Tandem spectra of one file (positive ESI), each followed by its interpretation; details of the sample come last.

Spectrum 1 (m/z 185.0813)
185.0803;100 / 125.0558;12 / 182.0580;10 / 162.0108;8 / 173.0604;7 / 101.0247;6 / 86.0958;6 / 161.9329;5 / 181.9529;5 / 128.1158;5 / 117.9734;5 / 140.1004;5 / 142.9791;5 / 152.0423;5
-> Formula: undetermined. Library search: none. RT 202 s.

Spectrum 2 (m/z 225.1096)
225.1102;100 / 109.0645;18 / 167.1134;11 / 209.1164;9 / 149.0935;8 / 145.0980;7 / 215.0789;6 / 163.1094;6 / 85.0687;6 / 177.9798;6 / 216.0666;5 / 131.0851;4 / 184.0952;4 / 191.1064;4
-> Tentative composition C10H18NaO4+. RT 214 s.

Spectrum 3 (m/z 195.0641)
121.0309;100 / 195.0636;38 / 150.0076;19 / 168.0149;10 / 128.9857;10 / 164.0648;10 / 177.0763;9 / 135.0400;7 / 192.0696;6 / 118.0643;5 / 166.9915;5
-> Tentative composition C10H11O4+. A better scan would help confirm this. Much of the strong signal is not assigned to this ion. RT 216 s.

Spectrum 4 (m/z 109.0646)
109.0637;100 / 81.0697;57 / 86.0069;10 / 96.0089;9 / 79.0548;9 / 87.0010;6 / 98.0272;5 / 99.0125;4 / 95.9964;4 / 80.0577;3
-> Tentative composition C7H9O+. A better scan would help confirm this. RT 215 s.
Assigned peaks: 79.0548 = C6H7+ (loss of CH2O); 81.0697 = C6H9+ (loss of CO); 109.0637 = C7H9O+ (precursor)

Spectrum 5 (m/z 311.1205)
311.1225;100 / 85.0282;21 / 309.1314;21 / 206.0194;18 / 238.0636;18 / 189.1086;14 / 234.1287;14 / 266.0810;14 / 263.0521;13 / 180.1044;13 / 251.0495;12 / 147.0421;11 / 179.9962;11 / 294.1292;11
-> Tentative composition C12H20N2NaO6+. Another ion of the same compound would help confirm this. RT 202 s.

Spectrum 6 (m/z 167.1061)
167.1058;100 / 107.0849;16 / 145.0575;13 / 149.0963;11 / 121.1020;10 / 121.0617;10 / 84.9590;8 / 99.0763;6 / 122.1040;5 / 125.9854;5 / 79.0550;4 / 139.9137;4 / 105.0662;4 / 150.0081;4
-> Likely formula C10H14O2 ([M+H]+, ion C10H15O2+). RT 228 s.

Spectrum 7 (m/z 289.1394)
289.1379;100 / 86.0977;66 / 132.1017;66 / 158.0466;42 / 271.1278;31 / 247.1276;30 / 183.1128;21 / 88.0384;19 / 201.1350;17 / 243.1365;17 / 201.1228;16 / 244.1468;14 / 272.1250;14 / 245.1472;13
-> Likely formula C12H20N2O6 ([M+H]+, ion C12H21N2O6+). Class: Carboxylic acids and derivatives. RT 204 s.
Assigned peaks: 86.0977 = C5H12N+; 88.0384 = C3H6NO2+; 132.1017 = C6H14NO2+; 158.0466 = C9H6N2O+•; 183.1128 = C9H15N2O2+; 201.1228 = C9H17N2O3+ (loss of C3H4O3); 247.1276 = C10H19N2O5+ (loss of C2H2O); 271.1278 = C12H19N2O5+ (loss of H2O); 289.1379 = C12H21N2O6+ (precursor)

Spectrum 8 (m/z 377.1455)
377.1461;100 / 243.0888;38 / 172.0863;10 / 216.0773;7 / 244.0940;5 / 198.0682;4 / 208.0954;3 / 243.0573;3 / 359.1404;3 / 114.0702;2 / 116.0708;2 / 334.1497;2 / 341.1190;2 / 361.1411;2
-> [M+H]+ of C17H20N4O6; best candidate, uncertain: Riboflavin, Cc1cc2nc3c(=O)[nH]c(=O)nc-3n(CC(O)C(O)C(O)CO)c2cc1C. Class: Pteridines and derivatives. RT 221 s.
Structure candidates for C17H20N4O6 [M+H]+, most likely first: 0.53 Riboflavin, Cc1cc2nc3c(=O)[nH]c(=O)nc-3n(CC(O)C(O)C(O)CO)c2cc1C; 0.47 something else
Assigned peaks: 116.0708 = C5H10NO2+; 172.0863 = C10H10N3+; 198.0682 = C13H10O2+•; 216.0773 = C11H10N3O2+; 243.0888 = C12H11N4O2+; 377.1461 = C17H21N4O6+ (precursor)

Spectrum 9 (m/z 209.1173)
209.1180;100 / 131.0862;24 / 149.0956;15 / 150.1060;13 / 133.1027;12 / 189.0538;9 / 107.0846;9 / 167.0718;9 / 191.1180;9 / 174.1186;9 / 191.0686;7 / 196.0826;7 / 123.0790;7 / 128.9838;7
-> Likely formula C12H16O3 ([M+H]+, ion C12H17O3+). RT 226 s.

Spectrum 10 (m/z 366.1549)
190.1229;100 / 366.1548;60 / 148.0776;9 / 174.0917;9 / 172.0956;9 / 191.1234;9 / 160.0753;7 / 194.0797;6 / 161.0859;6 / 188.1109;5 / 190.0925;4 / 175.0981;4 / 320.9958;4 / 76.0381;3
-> Likely formula C18H23NO7 ([M+H]+, ion C18H24NO7+). RT 197 s.
Assigned peaks: 160.0753 = C10H10NO+; 174.0917 = C11H12NO+; 175.0981 = C8H15O4+; 190.1229 = C12H16NO+; 366.1548 = C18H24NO7+ (precursor)

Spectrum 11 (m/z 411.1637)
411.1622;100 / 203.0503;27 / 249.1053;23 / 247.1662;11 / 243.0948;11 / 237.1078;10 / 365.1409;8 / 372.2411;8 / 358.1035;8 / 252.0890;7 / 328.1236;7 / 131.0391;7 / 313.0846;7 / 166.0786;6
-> Formula: undetermined. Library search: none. RT 208 s.

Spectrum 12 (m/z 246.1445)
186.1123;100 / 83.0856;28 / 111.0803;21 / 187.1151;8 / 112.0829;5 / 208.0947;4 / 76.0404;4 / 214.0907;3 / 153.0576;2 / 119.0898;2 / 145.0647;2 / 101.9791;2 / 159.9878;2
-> Candidate ion formulas, none certain: C10H20N3O4+ (score 0.22, explains 49%). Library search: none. RT 221 s.

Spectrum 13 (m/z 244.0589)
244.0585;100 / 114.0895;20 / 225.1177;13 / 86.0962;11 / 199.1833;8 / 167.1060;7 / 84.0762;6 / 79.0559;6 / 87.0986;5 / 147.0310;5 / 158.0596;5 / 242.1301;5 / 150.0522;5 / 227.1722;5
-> Mass differences fit C3H2O3 to 158.0596. Formula: undetermined. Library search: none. RT 200 s.

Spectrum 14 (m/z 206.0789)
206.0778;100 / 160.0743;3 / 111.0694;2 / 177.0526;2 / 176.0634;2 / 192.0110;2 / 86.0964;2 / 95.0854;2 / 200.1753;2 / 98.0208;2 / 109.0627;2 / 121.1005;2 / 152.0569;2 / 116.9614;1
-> Tentative composition C9H13NNaO3+. RT 216 s.

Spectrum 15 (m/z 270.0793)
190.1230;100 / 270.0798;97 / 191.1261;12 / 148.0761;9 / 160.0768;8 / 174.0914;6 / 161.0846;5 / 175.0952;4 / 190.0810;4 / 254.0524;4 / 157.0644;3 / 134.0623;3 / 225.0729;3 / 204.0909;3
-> Tentative composition C12H16NO4S+. RT 227 s.
Structure candidates for C12H15NO4S [M+H]+, most likely first: 0.13 CC1=CC(C)(C)Nc2ccc(OS(=O)(=O)O)cc21 (in silico); 0.87 something else
Assigned peaks: 148.0761 = C9H10NO+; 160.0768 = C10H10NO+; 174.0914 = C11H12NO+ (loss of CH4O3S); 190.1230 = C12H16NO+ (loss of SO3); 270.0798 = C12H16NO4S+ (precursor)

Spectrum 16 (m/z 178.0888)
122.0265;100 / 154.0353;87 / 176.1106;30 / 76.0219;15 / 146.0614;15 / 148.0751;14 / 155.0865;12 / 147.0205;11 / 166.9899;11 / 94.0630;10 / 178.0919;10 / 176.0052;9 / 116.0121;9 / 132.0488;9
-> Mass differences fit CH4O to 146.0614, C4H8 to 122.0265. Formula: undetermined. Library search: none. RT 209 s.

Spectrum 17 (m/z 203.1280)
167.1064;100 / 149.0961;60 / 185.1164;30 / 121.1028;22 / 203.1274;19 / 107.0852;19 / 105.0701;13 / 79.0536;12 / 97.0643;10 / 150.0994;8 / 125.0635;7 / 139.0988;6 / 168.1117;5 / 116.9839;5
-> Likely formula C10H18O4 ([M+H]+, ion C10H19O4+). RT 227 s.
Assigned peaks: 79.0536 = C6H7+; 97.0643 = C6H9O+; 105.0701 = C8H9+ (loss of C2H10O4); 107.0852 = C8H11+ (loss of C2H8O4); 149.0961 = C10H13O+ (loss of 3 H2O); 167.1064 = C10H15O2+ (loss of 2 H2O); 185.1164 = C10H17O3+ (loss of H2O); 203.1274 = C10H19O4+ (precursor)

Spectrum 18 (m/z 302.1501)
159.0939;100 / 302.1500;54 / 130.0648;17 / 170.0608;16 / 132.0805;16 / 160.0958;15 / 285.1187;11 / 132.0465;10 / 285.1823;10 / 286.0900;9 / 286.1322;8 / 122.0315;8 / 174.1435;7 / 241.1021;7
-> The ion is C16H20N3O3+. RT 224 s.

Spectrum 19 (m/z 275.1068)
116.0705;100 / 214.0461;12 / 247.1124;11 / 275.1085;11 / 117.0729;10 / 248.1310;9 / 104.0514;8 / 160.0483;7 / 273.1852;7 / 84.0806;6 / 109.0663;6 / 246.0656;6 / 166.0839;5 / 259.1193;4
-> Mass differences fit CO to 247.1124. Candidate ion formulas, none certain: C11H19N2O4S+ (score 0.11, explains 60%). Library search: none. RT 213 s.

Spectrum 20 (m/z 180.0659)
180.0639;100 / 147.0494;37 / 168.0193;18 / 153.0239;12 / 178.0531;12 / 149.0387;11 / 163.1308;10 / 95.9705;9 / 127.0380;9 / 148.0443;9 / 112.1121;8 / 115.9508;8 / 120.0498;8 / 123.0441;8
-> Formula: undetermined. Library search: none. RT 200 s.

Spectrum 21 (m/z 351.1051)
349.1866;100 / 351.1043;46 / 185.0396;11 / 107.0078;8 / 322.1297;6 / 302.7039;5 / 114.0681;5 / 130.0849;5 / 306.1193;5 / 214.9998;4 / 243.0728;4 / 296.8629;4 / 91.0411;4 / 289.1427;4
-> Tentative composition C15H20NaO8+. A better scan would help confirm this. Much of the strong signal is not assigned to this ion. RT 205 s.

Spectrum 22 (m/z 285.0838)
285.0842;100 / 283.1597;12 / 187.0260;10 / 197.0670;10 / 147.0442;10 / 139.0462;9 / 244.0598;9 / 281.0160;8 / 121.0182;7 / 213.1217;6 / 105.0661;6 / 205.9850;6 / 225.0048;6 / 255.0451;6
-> Tentative composition C13H14N2NaO4+. Another ion of the same compound would help confirm this. RT 201 s.

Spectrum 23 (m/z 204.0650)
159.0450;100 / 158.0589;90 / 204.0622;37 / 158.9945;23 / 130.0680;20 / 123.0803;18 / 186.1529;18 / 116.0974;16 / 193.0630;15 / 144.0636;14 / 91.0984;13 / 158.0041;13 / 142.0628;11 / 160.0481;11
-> The ion is C11H10NO3+. RT 208 s.

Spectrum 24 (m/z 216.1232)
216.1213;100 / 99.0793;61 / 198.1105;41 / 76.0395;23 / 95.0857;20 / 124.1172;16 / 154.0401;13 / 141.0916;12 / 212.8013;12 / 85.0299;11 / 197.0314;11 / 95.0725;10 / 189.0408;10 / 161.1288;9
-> Mass differences fit C2H5NO2 to 141.0916. Formula: undetermined. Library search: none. RT 223 s.

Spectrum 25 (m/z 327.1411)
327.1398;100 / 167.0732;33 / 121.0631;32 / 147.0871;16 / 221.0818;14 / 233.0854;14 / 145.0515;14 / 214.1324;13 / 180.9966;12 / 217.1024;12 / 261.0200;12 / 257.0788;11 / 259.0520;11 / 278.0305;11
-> Formula: undetermined. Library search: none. RT 205 s.

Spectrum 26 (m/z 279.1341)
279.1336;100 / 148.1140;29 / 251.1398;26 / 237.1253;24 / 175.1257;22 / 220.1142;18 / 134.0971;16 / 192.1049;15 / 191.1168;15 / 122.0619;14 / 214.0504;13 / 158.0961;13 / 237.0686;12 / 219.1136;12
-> Mass differences fit CO to 251.1398, C2H4O2 to 219.1136. Formula: undetermined. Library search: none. RT 220 s.

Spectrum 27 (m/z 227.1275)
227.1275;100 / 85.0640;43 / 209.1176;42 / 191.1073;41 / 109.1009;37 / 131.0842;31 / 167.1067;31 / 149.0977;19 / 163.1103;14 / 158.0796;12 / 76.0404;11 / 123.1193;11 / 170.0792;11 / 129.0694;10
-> The ion is C12H19O4+. RT 226 s.

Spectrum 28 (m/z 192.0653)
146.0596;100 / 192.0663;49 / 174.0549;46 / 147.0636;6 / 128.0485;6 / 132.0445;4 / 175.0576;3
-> Tentatively (2-oxo-2,3-dihydro-1H-indol-3-yl)acetic acid, O=C(O)CC1C(O)=Nc2ccccc21 or a related isomer (C10H9NO3, [M+H]+). Class: Indoles and derivatives. RT 209 s.
Structure candidates for C10H9NO3 [M+H]+, most likely first: 0.39 (2-oxo-2,3-dihydro-1H-indol-3-yl)acetic acid, O=C(O)CC1C(O)=Nc2ccccc21; 0.03 4-hydroxy-1,2-dihydroquinoline-2-carboxylic acid, O=C(O)C1C=C(O)c2ccccc2N1; 0.58 something else
Assigned peaks: 128.0485 = C9H6N+ (loss of CH2O2 + H2O); 146.0596 = C9H8NO+ (loss of CH2O2); 174.0549 = C10H8NO2+ (loss of H2O); 192.0663 = C10H10NO3+ (precursor)

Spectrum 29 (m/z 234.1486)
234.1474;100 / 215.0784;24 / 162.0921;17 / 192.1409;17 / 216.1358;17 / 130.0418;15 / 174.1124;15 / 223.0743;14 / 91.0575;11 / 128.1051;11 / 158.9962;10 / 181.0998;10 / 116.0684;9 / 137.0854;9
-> Tentative composition C14H20NO2+. RT 209 s.

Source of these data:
Sample origin: Mus musculus
MS platform: maXis
Treatment: poly I:C, Streptococcus
Material: urine
Title: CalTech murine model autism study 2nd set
